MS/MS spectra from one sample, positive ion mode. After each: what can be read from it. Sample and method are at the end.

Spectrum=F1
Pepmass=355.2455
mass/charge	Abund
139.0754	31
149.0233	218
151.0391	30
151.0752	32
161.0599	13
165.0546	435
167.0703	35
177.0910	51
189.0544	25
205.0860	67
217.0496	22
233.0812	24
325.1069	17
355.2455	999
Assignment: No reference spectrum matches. Candidate ion formulas, none certain: C18H36NaO5+ (74% of fragment height). By mass alone: 139.0754 C8H11O2+. Eluted at 4.4 min.

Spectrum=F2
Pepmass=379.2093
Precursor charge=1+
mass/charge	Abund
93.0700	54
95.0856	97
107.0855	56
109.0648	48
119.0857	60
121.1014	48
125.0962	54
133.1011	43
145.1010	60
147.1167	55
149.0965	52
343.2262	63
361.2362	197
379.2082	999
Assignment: Tentative composition C19H32NaO6+. Another ion of the same compound would help confirm this. Eluted at 4.4 min.
Annotated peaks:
  93.0700 C7H9+
  95.0856 C7H11+
  107.0855 C8H11+
  109.0648 C7H9O+
  119.0857 C9H11+
  125.0962 C8H13O+
  149.0965 C10H13O+
  379.2082 C19H32NaO6+ (precursor)

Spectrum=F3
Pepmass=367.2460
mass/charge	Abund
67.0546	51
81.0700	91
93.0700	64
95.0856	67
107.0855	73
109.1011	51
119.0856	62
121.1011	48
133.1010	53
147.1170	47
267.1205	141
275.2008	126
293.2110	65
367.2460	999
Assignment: Tentative composition C19H36NaO5+. Another ion of the same compound would help confirm this. Eluted at 4.5 min.
Annotated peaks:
  67.0546 C5H7+
  81.0700 C6H9+
  93.0700 C7H9+
  95.0856 C7H11+
  107.0855 C8H11+
  109.1011 C8H13+
  119.0856 C9H11+
  267.1205 C12H20NaO5+
  275.2008 C18H27O2+
  293.2110 C18H29O3+
  367.2460 C19H36NaO5+ (precursor)

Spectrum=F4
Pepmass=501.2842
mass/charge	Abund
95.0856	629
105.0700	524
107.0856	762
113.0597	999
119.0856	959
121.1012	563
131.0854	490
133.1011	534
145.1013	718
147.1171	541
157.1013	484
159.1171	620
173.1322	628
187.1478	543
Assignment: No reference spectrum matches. Candidate ion formulas, none certain: C29H41O7+ (100% of fragment height). Assuming C29H41O7+: fragment formulas: 187.1478 C14H19+, 157.1013 C12H13+, 119.0856 C9H11+, 113.0597 C6H9O2+, 107.0856 C8H11+, 105.0700 C8H9+, 95.0856 C7H11+. Eluted at 4.5 min.

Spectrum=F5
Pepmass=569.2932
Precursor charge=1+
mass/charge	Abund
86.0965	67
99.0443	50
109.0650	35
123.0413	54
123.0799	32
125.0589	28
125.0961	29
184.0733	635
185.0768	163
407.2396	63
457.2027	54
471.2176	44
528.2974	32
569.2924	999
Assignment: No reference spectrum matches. No formula scored well. By mass alone: 109.0650 C7H9O+, 99.0443 C5H7O2+, 86.0965 C5H12N+. Eluted at 4.5 min.

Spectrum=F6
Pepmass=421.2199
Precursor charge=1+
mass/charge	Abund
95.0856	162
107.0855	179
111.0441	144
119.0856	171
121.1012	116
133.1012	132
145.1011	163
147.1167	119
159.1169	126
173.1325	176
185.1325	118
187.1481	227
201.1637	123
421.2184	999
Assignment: Tentative composition C21H34NaO7+. Another ion of the same compound would help confirm this. Eluted at 4.5 min.
Annotated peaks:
  95.0856 C7H11+
  107.0855 C8H11+
  111.0441 C6H7O2+
  119.0856 C9H11+
  185.1325 C14H17+
  187.1481 C14H19+
  201.1637 C15H21+
  421.2184 C21H34NaO7+ (precursor)

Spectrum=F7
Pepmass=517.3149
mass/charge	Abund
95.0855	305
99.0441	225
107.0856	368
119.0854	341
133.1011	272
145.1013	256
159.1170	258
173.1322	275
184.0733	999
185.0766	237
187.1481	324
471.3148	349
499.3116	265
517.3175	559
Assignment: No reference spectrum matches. No formula scored well. By mass alone: 119.0854 C9H11+, 107.0856 C8H11+, 99.0441 C5H7O2+, 95.0855 C7H11+. Eluted at 4.5 min.

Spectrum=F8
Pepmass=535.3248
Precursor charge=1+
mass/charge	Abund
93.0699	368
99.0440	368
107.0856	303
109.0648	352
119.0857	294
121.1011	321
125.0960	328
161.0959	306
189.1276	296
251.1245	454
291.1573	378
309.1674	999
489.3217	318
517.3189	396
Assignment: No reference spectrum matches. No formula scored well. By mass alone: 125.0960 C8H13O+, 119.0857 C9H11+, 109.0648 C7H9O+, 107.0856 C8H11+, 99.0440 C5H7O2+, 93.0699 C7H9+. Eluted at 4.6 min.

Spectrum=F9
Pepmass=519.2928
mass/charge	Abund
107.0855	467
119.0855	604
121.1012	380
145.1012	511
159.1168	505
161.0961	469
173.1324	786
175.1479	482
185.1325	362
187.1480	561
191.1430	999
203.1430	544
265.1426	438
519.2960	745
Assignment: C27H44NaO8+; most likely C27H44O8 as [M+Na]+. No structure assigned. This scan alone may not settle the call. Eluted at 4.6 min.
Chance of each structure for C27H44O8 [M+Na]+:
  0.05 muristerone a, CC(C)CCC(O)C(C)(O)C1CCC2(O)C3=CC(=O)C4(O)CC(O)C(O)CC4(C)C3C(O)CC12C
  0.04 CC(C)(O)CCC(O)C(C)(O)C1CCC2(O)C3=CC(=O)C4(O)CC(O)C(O)CC4(C)C3CCC12C
  0.04 Turkesterone, CC(C)(O)CCC(O)C(C)(O)C1CCC2(O)C3=CC(=O)C4CC(O)C(O)CC4(C)C3C(O)CC12C
  0.87 none of these
Annotated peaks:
  107.0855 C8H11+
  119.0855 C9H11+
  161.0961 C11H13O+
  175.1479 C13H19+
  185.1325 C14H17+
  187.1480 C14H19+
  191.1430 C13H19O+
  203.1430 C14H19O+
  265.1426 C15H21O4+
  519.2960 C27H44NaO8+ (precursor)

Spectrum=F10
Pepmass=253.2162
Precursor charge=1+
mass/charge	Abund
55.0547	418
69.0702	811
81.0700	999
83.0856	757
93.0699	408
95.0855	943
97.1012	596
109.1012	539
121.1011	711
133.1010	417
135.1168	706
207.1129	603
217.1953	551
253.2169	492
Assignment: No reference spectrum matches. No formula scored well. Mass differences fit 2 H2O to 217.1953. By mass alone: 109.1012 C8H13+, 97.1012 C7H13+, 95.0855 C7H11+, 93.0699 C7H9+, 83.0856 C6H11+, 81.0700 C6H9+, 69.0702 C5H9+. Eluted at 4.6 min.

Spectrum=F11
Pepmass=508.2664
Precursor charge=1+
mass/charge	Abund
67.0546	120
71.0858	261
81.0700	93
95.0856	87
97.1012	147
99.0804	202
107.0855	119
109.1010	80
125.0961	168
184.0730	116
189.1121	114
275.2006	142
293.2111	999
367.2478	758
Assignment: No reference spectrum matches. Candidate ion formulas, none certain: C23H43NO9P+ (97% of fragment height). Mass differences fit C2H8NO4P to 367.2478. By mass alone: 125.0961 C8H13O+, 109.1010 C8H13+, 107.0855 C8H11+, 99.0804 C6H11O+, 97.1012 C7H13+, 95.0856 C7H11+, 81.0700 C6H9+, 71.0858 C5H11+, 67.0546 C5H7+. Eluted at 4.7 min.

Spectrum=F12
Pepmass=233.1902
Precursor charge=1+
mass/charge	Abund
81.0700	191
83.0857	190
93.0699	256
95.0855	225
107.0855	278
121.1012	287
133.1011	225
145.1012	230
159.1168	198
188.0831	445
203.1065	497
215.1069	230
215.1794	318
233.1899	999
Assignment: Composition C16H25O+; not identified further. Eluted at 4.7 min.
Annotated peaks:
  81.0700 C6H9+
  83.0857 C6H11+
  93.0699 C7H9+
  95.0855 C7H11+
  107.0855 C8H11+
  215.1794 C16H23+
  233.1899 C16H25O+ (precursor)

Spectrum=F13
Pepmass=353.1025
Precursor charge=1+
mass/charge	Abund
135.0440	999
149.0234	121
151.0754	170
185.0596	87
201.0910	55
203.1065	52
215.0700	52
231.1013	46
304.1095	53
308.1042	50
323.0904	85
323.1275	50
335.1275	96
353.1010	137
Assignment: Reads as calcium adduct ion (CaC17H22O4Na+). Eluted at 4.7 min.

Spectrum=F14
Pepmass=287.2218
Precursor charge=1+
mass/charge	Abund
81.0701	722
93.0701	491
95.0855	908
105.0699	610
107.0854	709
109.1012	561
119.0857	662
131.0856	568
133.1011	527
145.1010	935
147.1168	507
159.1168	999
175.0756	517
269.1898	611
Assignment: Composition C16H31O4+; not identified further. Another ion of the same compound would help confirm this. Eluted at 4.7 min.
Annotated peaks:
  81.0701 C6H9+
  93.0701 C7H9+
  95.0855 C7H11+
  105.0699 C8H9+
  107.0854 C8H11+
  109.1012 C8H13+
  119.0857 C9H11+

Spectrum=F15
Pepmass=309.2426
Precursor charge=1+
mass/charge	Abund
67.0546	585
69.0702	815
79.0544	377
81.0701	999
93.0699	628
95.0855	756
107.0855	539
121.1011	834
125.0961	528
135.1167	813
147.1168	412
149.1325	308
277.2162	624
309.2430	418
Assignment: A weak lead: FA 18:3;O methyl ester, C19H32O3, [M+H]+. Eluted at 4.9 min.
Annotated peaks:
  67.0546 C5H7+
  69.0702 C5H9+
  79.0544 C6H7+
  81.0701 C6H9+
  93.0699 C7H9+
  95.0855 C7H11+
  107.0855 C8H11+
  125.0961 C8H13O+
  149.1325 C11H17+
  277.2162 C18H29O2+
  309.2430 C19H33O3+ (precursor)

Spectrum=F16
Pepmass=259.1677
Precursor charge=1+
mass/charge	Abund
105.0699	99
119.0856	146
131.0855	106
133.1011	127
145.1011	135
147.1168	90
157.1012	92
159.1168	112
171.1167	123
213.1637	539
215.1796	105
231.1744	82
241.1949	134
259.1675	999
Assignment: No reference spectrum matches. No formula scored well. By mass alone: 171.1167 C13H15+, 157.1012 C12H13+, 119.0856 C9H11+, 105.0699 C8H9+. Eluted at 4.9 min.

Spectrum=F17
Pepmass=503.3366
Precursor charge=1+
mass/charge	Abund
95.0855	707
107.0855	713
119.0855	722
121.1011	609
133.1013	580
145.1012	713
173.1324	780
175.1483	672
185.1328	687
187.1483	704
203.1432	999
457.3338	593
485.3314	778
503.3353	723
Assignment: C30H47O6+; most likely C30H46O6 as [M+H]+. No structure assigned. Eluted at 4.9 min.
Annotated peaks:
  95.0855 C7H11+
  107.0855 C8H11+
  119.0855 C9H11+
  175.1483 C13H19+
  185.1328 C14H17+
  187.1483 C14H19+
  203.1432 C14H19O+
  503.3353 C30H47O6+ (precursor)

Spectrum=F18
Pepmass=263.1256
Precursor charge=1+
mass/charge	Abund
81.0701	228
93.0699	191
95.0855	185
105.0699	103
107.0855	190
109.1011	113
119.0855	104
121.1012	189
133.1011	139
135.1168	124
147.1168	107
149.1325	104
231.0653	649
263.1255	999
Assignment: C13H20NaO4+; most likely C13H20O4 as [M+Na]+. No structure assigned. Eluted at 4.9 min.
Annotated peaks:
  81.0701 C6H9+
  93.0699 C7H9+
  95.0855 C7H11+
  105.0699 C8H9+
  107.0855 C8H11+
  109.1011 C8H13+
  119.0855 C9H11+
  149.1325 C11H17+
  263.1255 C13H20NaO4+ (precursor)

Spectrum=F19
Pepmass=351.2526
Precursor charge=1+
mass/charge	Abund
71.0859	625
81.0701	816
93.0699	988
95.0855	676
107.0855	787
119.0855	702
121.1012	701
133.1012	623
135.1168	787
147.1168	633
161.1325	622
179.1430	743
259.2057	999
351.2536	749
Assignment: C21H35O4+; most likely C21H34O4 as [M+H]+. No structure assigned. Eluted at 4.9 min.
Annotated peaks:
  71.0859 C5H11+
  81.0701 C6H9+
  93.0699 C7H9+
  95.0855 C7H11+
  107.0855 C8H11+
  119.0855 C9H11+
  179.1430 C12H19O+
  259.2057 C18H27O+
  351.2536 C21H35O4+ (precursor)

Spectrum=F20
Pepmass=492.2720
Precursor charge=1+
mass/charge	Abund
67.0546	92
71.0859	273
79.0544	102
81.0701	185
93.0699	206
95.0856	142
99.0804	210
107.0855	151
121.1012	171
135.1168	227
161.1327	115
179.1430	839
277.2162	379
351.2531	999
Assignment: Tentative composition C23H43NO8P+. Likely class: Glycerophospholipids. Eluted at 5.0 min.
Annotated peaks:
  67.0546 C5H7+
  71.0859 C5H11+
  79.0544 C6H7+
  81.0701 C6H9+
  93.0699 C7H9+
  95.0856 C7H11+
  99.0804 C6H11O+
  107.0855 C8H11+
  179.1430 C12H19O+
  277.2162 C18H29O2+
  351.2531 C21H35O4+

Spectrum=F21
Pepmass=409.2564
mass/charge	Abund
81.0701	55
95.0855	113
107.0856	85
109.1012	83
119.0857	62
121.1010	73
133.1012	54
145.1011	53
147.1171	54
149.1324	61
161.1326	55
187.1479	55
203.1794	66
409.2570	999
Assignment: Tentative composition C21H38NaO6+. Another ion of the same compound would help confirm this. Eluted at 5.0 min.
Annotated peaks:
  81.0701 C6H9+
  95.0855 C7H11+
  107.0856 C8H11+
  109.1012 C8H13+
  119.0857 C9H11+
  149.1324 C11H17+
  187.1479 C14H19+
  203.1794 C15H23+
  409.2570 C21H38NaO6+ (precursor)

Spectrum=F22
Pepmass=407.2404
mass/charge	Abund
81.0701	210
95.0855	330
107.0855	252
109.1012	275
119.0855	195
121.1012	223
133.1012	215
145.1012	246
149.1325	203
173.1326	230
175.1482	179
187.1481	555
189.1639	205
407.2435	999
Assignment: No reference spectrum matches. Candidate ion formulas, none certain: C27H35OS+ (100% of fragment height); C21H36NaO6+ (100% of fragment height). By mass alone: 149.1325 C11H17+, 119.0855 C9H11+, 109.1012 C8H13+, 107.0855 C8H11+, 95.0855 C7H11+, 81.0701 C6H9+. Eluted at 5.0 min.

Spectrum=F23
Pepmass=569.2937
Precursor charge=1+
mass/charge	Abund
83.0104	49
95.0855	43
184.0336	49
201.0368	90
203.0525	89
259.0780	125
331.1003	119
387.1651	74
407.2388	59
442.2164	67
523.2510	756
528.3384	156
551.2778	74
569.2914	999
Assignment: Tentative composition C27H46NaO11+. Eluted at 5.0 min.
Annotated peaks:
  83.0104 C2H4NaO2+
  95.0855 C7H11+
  201.0368 C6H10NaO6+
  203.0525 C6H12NaO6+
  259.0780 C9H16NaO7+
  331.1003 C12H20NaO9+
  387.1651 C18H27O9+
  523.2510 C25H40NaO10+
  569.2914 C27H46NaO11+ (precursor)

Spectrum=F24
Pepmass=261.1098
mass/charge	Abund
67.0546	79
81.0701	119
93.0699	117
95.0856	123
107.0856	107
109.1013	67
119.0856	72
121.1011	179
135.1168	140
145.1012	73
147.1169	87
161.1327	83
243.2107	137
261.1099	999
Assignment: C13H18NaO4+; most likely C13H18O4 as [M+Na]+. No structure assigned. Eluted at 5.1 min.
Annotated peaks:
  67.0546 C5H7+
  81.0701 C6H9+
  93.0699 C7H9+
  95.0856 C7H11+
  107.0856 C8H11+
  109.1013 C8H13+
  119.0856 C9H11+
  261.1099 C13H18NaO4+ (precursor)

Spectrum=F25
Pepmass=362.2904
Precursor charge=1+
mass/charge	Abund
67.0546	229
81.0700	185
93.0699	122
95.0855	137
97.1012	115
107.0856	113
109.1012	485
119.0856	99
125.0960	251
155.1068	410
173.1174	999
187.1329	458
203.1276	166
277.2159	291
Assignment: C19H40NO5+; most likely C19H36O5 as [M+NH4]+. No structure assigned. Eluted at 5.1 min.
Annotated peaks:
  67.0546 C5H7+
  81.0700 C6H9+
  93.0699 C7H9+
  95.0855 C7H11+
  97.1012 C7H13+
  107.0856 C8H11+
  109.1012 C8H13+
  119.0856 C9H11+
  125.0960 C8H13O+
  155.1068 C9H15O2+
  187.1329 C10H19O3+
  203.1276 C10H19O4+
  277.2159 C18H29O2+

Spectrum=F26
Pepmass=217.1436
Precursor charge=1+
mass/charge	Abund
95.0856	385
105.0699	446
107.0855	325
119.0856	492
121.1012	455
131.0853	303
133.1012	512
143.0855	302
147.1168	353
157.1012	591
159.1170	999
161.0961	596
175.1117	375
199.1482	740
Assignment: Tentative composition C11H21O4+. Eluted at 5.2 min.

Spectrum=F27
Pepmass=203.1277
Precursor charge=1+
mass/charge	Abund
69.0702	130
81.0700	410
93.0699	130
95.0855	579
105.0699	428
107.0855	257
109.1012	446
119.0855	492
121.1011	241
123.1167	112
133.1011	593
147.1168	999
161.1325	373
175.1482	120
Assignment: C10H19O4+; most likely C10H18O4 as [M+H]+. No structure assigned. Eluted at 5.2 min.
Annotated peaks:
  69.0702 C5H9+
  81.0700 C6H9+
  93.0699 C7H9+
  95.0855 C7H11+
  105.0699 C8H9+
  107.0855 C8H11+
  109.1012 C8H13+
  119.0855 C9H11+
  123.1167 C9H15+

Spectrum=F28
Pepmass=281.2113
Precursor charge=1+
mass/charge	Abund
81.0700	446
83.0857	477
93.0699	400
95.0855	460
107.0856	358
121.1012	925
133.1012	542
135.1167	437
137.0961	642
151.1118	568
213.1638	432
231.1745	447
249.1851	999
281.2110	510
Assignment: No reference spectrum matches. No formula scored well. Mass differences fit CH4O to 249.1851. By mass alone: 151.1118 C10H15O+, 137.0961 C9H13O+, 107.0856 C8H11+, 95.0855 C7H11+, 93.0699 C7H9+, 83.0857 C6H11+, 81.0700 C6H9+. Eluted at 5.2 min.

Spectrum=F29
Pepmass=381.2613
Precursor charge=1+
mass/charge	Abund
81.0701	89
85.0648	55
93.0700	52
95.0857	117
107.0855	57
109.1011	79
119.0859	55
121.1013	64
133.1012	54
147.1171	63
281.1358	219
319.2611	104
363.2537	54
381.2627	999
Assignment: Tentative composition C20H38NaO5+. This scan alone may not settle the call. Eluted at 5.3 min.
Annotated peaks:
  81.0701 C6H9+
  85.0648 C5H9O+
  93.0700 C7H9+
  95.0857 C7H11+
  107.0855 C8H11+
  109.1011 C8H13+
  119.0859 C9H11+
  281.1358 C13H22NaO5+
  319.2611 C19H36NaO2+
  381.2627 C20H38NaO5+ (precursor)

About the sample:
Source given for the study: environmental samples
Instrument: Q Exactive
Method: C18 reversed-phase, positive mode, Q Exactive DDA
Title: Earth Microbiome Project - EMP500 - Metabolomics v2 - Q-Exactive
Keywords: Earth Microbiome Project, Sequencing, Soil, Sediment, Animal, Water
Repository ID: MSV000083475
